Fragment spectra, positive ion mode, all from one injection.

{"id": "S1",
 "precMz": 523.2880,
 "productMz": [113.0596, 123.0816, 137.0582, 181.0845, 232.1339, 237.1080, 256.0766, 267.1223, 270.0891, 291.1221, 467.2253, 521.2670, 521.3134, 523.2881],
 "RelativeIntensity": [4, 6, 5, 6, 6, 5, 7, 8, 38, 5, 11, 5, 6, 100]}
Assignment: Precursor loses C4H8 to 467.2253. Observed at 328 s.

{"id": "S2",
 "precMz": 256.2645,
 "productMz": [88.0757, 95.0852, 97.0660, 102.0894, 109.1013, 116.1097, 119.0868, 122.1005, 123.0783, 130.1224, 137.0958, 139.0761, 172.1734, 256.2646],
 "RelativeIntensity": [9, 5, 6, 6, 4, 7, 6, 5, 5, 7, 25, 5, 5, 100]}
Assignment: The ion is C16H34NO+. This scan alone may not settle the call. Observed at 355 s.

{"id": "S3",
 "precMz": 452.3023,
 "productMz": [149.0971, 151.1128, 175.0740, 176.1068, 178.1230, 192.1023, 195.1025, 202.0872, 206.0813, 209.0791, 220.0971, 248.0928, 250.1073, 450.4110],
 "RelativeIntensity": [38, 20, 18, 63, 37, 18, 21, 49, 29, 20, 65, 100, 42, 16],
 "label": ["C10H13O+", "", "C11H11O2+", "C11H14NO+", "C11H16NO+", "C11H14NO2+", "C11H15O3+", "C12H12NO2+", "C11H12NO3+", "", "C12H14NO3+", "C13H14NO4+", "C13H16NO4+", ""]}
Assignment: Best ion formula, uncertain: C25H42NO6+. Estimated probability 0.69. Observed at 356 s.

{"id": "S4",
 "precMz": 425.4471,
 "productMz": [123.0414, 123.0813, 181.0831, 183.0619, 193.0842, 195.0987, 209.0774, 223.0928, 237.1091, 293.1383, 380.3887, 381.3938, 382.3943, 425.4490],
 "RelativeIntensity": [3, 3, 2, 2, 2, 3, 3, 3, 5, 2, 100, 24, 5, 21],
 "label": ["", "", "", "", "", "", "", "", "", "", "C25H50NO+", "", "", "C27H57N2O+ (precursor)"]}
Assignment: [M+H]+ of C27H56N2O; a weak lead is N-[3-(dimethylamino)propyl]docosanamide, CCCCCCCCCCCCCCCCCCCCCC(=O)NCCCN(C)C or something close to it. Class: Fatty Acyls. Estimated probability 0.59. Observed at 359 s.
Possible structures for C27H56N2O [M+H]+ (probability): N-[3-(dimethylamino)propyl]docosanamide, CCCCCCCCCCCCCCCCCCCCCC(=O)NCCCN(C)C 0.59; not listed 0.41

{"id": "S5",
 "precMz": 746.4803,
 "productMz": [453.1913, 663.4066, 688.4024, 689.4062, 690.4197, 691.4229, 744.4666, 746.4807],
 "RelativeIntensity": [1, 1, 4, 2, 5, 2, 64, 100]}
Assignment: Candidate ion formulas, none certain: C42H68NO10+, score 0.10. Observed at 405 s.

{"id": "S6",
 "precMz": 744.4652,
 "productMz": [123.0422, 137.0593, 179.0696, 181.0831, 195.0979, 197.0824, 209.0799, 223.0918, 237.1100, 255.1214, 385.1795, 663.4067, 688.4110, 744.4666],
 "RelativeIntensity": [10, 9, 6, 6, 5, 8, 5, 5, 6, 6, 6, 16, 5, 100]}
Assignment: Candidate ion formulas, none certain: C40H67NNaO10+, score 0.10. Observed at 408 s.

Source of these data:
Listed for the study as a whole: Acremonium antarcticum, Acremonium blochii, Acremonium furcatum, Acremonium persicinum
Mass spectrometer: impact HD
Preparation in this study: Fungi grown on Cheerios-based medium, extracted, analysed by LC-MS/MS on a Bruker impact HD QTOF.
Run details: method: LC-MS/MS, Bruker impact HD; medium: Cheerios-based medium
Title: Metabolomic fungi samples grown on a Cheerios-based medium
Keywords: Metabolomic, fungi, Microbes, Cheerios
Accession: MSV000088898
